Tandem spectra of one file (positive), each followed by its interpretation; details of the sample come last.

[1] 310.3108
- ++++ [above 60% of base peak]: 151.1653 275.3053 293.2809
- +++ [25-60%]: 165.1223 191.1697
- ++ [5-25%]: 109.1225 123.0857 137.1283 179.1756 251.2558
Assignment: Best ion formula, uncertain: C20H40NO+. Much of the strong signal is not assigned to this ion. RT = 19.8 min

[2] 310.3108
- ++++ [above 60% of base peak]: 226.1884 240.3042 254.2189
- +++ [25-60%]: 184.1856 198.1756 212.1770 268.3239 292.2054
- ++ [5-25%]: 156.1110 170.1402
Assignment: Best ion formula, uncertain: C20H40NO+. A better scan would help confirm this. Much of the strong signal is not assigned to this ion. RT = 19.8 min

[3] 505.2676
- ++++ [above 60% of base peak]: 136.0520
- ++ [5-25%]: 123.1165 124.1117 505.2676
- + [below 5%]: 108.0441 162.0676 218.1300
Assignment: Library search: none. Formula: undetermined. Fragments with one fitting formula: 124.1117 C8H14N+, 123.1165 C9H15+. RT = 20.0 min

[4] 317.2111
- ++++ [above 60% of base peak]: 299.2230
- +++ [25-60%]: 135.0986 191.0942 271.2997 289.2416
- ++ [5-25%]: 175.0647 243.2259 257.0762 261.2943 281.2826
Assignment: Ion formula C20H29O3+; adduct and structure open. A better scan would help confirm this. Much of the strong signal is not assigned to this ion. RT = 20.1 min

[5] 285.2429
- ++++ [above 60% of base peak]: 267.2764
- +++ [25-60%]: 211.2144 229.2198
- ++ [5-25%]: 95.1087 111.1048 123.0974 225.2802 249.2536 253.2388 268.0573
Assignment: Ion formula C17H33O3+; adduct and structure open. A better scan would help confirm this. Much of the strong signal is not assigned to this ion. RT = 20.2 min

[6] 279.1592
- ++++ [above 60% of base peak]: 149.0229 [C8H5O3+]
- ++ [5-25%]: 95.0852 [C7H11+] 109.1007 [C8H13+] 123.1167 [C9H15+] 261.2208
- + [below 5%]: 121.1007 123.0800 135.1168 137.0952 261.2574
Assignment: Ion C16H23O4+, likely [M+H]+ of C16H22O4; structure open. Class: Benzene and substituted derivatives. RT = 20.3 min.
Candidates for C16H22O4 [M+H]+, with the chance of each: Dibutyl phthalate, CCCCOC(=O)c1ccccc1C(=O)OCCCC 0.30; Diisobutyl phthalate, CC(C)COC(=O)c1ccccc1C(=O)OCC(C)C 0.07; MEHP, CCCCC(CC)COC(=O)c1ccccc1C(=O)O 0.05; none of these 0.58

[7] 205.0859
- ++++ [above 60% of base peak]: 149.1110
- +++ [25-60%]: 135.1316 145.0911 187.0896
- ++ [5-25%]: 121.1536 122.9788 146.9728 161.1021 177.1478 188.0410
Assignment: Ion formula C12H13O3+; adduct and structure open. A better scan would help confirm this. Much of the strong signal is not assigned to this ion. RT = 20.4 min

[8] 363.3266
- ++++ [above 60% of base peak]: 137.0956 [C9H13O+] 363.3243 [C24H43O2+ precursor]
- +++ [25-60%]: 109.1009 [C8H13+] 123.1165 [C9H15+] 139.1113 [C9H15O+]
- ++ [5-25%]: 95.0853 [C7H11+] 121.1008 [C9H13+] 151.1111 [C10H15O+] 179.1424 [C12H19O+] 251.0456
Assignment: Best ion formula, uncertain: C24H43O2+. RT = 20.5 min

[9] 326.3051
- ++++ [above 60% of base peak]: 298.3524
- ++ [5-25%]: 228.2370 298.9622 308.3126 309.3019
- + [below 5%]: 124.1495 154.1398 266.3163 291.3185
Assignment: Best ion formula, uncertain: C20H40NO2+. Much of the strong signal is not assigned to this ion. RT = 20.7 min

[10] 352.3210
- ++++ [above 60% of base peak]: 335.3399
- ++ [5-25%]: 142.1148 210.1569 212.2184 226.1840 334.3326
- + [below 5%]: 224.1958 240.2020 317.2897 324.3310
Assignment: Ion formula C22H42NO2+; adduct and structure open. A better scan would help confirm this. Much of the strong signal is not assigned to this ion. RT = 20.8 min

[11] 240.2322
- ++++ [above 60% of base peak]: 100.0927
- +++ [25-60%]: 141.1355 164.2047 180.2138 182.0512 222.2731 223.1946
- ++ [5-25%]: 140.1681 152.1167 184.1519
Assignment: Best ion formula, uncertain: C15H30NO+. Much of the strong signal is not assigned to this ion. RT = 20.9 min

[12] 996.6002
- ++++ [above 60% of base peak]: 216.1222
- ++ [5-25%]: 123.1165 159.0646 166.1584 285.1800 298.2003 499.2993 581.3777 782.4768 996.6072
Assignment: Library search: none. Formula: undetermined. Fragments with one fitting formula: 166.1584 C11H20N+, 123.1165 C9H15+. RT = 20.9 min

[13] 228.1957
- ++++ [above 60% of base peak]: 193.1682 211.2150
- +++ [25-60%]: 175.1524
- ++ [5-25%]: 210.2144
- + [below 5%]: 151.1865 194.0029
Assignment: Ion formula C13H26NO2+; adduct and structure open. A better scan would help confirm this. Much of the strong signal is not assigned to this ion. RT = 21.0 min

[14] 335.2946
- ++++ [above 60% of base peak]: 335.2930 [C22H39O2+ precursor]
- ++ [5-25%]: 95.0854 [C7H11+] 109.1010 [C8H13+] 123.1166 [C9H15+] 317.2828 [C22H37O+]
- + [below 5%]: 97.1010 [C7H13+] 121.1009 [C9H13+] 123.0803 [C8H11O+] 137.1321 [C10H17+] 151.1478 [C11H19+]
Assignment: Ion C22H39O2+, likely [M+H]+ of C22H38O2; structure open. Class: Fatty Acyls. RT = 21.1 min

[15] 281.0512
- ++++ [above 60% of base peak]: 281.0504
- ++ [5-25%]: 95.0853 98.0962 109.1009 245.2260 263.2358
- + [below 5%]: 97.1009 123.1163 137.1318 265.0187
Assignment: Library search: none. Formula: undetermined. Fragments with one fitting formula: 98.0962 C6H12N+. RT = 21.1 min

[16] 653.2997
- ++++ [above 60% of base peak]: 369.1814 [C19H30O5P+] 597.2348 [C29H43O9P2+] 653.2973 [C33H51O9P2+ precursor]
- +++ [25-60%]: 313.1191
- ++ [5-25%]: 181.0254 [C5H10O5P+] 283.1088 [C14H20O4P+] 367.1654 541.1729 [C25H35O9P2+] 579.2232 [C29H41O8P2+]
- + [below 5%]: 569.2420 [C28H43O8P2+]
Assignment: Best ion formula, uncertain: C33H51O9P2+. RT = 21.2 min

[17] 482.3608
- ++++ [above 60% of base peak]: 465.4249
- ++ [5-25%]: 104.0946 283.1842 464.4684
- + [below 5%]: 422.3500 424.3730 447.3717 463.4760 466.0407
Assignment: Ion formula C24H53NO6P+; adduct and structure open. A better scan would help confirm this. Much of the strong signal is not assigned to this ion. RT = 21.5 min

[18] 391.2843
- ++++ [above 60% of base peak]: 149.0228 [C8H5O3+]
- +++ [25-60%]: 109.1009 [C8H13+] 123.1165 [C9H15+] 148.9899 167.0003
- ++ [5-25%]: 95.0853 [C7H11+] 125.0958 [C8H13O+] 137.1322 [C10H17+] 149.0591 [C9H9O2+] 151.1475 [C11H19+]
Assignment: Best ion formula, uncertain: C24H39O4+. RT = 21.8 min

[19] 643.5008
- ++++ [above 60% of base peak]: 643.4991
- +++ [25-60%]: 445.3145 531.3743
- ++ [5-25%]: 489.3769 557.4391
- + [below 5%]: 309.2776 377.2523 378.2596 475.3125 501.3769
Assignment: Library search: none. Formula candidates: C39H67N2O5+ (91% of fragment height). Top candidate: [M+H]+ of C39H66N2O5. Under C39H67N2O5+: assigned ions: 531.3743 C31H51N2O5+, 475.3125 C27H43N2O5+, 309.2776 C20H37O2+. RT = 21.8 min

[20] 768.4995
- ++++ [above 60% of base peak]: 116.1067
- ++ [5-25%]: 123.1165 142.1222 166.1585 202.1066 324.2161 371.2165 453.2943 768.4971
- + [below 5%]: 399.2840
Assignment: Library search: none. Formula: undetermined. Fragments with one fitting formula: 166.1585 C11H20N+, 123.1165 C9H15+. RT = 21.9 min

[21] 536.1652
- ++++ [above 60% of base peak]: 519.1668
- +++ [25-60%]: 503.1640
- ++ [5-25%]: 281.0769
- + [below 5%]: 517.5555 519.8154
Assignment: Likely siloxane background ion. A better scan would help confirm this. RT = 22.0 min

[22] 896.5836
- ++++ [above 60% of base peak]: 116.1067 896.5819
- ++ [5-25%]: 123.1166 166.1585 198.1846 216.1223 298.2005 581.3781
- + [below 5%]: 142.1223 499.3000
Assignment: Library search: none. Formula: undetermined. Fragments with one fitting formula: 166.1585 C11H20N+, 123.1166 C9H15+. RT = 22.0 min

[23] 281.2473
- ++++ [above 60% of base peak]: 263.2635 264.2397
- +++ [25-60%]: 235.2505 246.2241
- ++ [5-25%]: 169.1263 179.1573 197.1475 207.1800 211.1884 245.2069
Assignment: Ion formula C18H33O2+; adduct and structure open. A better scan would help confirm this. Much of the strong signal is not assigned to this ion. RT = 22.1 min

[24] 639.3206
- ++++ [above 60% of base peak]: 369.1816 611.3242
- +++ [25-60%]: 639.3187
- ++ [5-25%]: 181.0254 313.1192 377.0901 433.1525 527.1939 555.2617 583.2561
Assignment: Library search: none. Formula: undetermined. Neutral losses: CO to 611.3242, C4H8 to 583.2561. RT = 22.4 min

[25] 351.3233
- ++++ [above 60% of base peak]: 351.3220 [C19H39N6+ precursor]
- ++ [5-25%]: 127.0723 239.1971 [C11H23N6+]
- + [below 5%]: 95.0853 [C7H11+] 109.1009 [C8H13+] 121.1008 123.1165 [C9H15+] 137.1317 [C10H17+] 151.1475 [C11H19+] 191.1788
Assignment: Best ion formula, uncertain: C19H39N6+. A better scan would help confirm this. RT = 22.6 min.
Candidates for C19H38N6 [M+H]+, with the chance of each: CC(C)(C)CC(C)(C)Nc1nc(N)nc(NC(C)(C)CC(C)(C)C)n1 (in silico) 0.12; none of these 0.88

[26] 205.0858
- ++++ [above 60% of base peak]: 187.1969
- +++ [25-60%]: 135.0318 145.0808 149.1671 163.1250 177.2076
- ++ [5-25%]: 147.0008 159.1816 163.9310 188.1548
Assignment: Ion formula C12H13O3+; adduct and structure open. A better scan would help confirm this. Much of the strong signal is not assigned to this ion. RT = 22.8 min

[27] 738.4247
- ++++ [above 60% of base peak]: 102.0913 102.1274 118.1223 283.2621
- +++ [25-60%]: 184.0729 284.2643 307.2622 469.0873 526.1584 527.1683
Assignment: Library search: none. Formula candidates: C35H64NO15+ (56% of fragment height). Fragments with one fitting formula: 118.1223 C6H16NO+, 102.1274 C6H16N+. RT = 23.3 min

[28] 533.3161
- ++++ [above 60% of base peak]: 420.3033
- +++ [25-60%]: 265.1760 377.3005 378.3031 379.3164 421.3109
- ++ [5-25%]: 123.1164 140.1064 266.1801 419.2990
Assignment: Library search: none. Formula: undetermined. Fragments with one fitting formula: 123.1164 C9H15+. RT = 23.6 min

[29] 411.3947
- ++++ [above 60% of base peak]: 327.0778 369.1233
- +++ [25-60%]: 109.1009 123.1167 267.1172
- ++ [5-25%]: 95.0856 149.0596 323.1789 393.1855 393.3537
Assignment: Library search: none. Formula: undetermined. Fragments with one fitting formula: 123.1167 C9H15+, 109.1009 C8H13+, 95.0856 C7H11+. RT = 24.0 min

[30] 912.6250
- ++++ [above 60% of base peak]: 171.1374 [C10H19O2+] 227.1997 [C14H27O2+]
- ++ [5-25%]: 309.2778 [C20H37O2+]
- + [below 5%]: 99.0439 111.0438 199.1684
Assignment: Best ion formula, uncertain: C46H90NO16+. RT = 24.0 min

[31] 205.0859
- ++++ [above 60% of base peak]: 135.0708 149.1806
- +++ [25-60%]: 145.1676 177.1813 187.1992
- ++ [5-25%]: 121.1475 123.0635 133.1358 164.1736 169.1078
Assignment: Ion formula C12H13O3+; adduct and structure open. A better scan would help confirm this. Much of the strong signal is not assigned to this ion. RT = 24.2 min

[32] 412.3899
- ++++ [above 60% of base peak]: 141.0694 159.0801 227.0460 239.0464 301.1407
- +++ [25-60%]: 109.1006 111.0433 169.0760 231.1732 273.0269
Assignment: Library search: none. Formula: undetermined. Fragments with one fitting formula: 141.0694 C11H9+, 109.1006 C8H13+. RT = 24.2 min

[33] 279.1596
- ++++ [above 60% of base peak]: 149.0229 [C8H5O3+]
- ++ [5-25%]: 95.0854 [C7H11+] 109.1008 [C8H13+] 111.0803 [C7H11O+] 123.1164 [C9H15+] 261.2568
- + [below 5%]: 97.1010 [C7H13+] 121.1008 [C9H13+] 135.1165 [C10H15+] 261.2202
Assignment: Ion C16H23O4+, likely [M+H]+ of C16H22O4; structure open. Class: Benzene and substituted derivatives. RT = 24.5 min.
Candidates for C16H22O4 [M+H]+, with the chance of each: Dibutyl phthalate, CCCCOC(=O)c1ccccc1C(=O)OCCCC 0.30; Diisobutyl phthalate, CC(C)COC(=O)c1ccccc1C(=O)OCC(C)C 0.07; MEHP, CCCCC(CC)COC(=O)c1ccccc1C(=O)O 0.05; none of these 0.58

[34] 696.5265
- ++++ [above 60% of base peak]: 309.2780 [C20H37O2+] 310.2812
- ++ [5-25%]: 133.0855 [C6H13O3+]
- + [below 5%]: 134.0888 177.1114
Assignment: Ion formula C36H74NO11+; adduct and structure open. Class: Fatty Acyls. RT = 24.6 min

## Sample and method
Species: Homo sapiens
Instrument: LTQ Orbitrap Velos
Preparation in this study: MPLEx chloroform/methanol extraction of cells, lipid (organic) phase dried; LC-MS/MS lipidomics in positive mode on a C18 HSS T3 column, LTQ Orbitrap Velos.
Time: 48 h
Method: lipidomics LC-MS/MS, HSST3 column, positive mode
Material: primary lung fibroblasts
Treatment: icMERS-CoV infection
Title: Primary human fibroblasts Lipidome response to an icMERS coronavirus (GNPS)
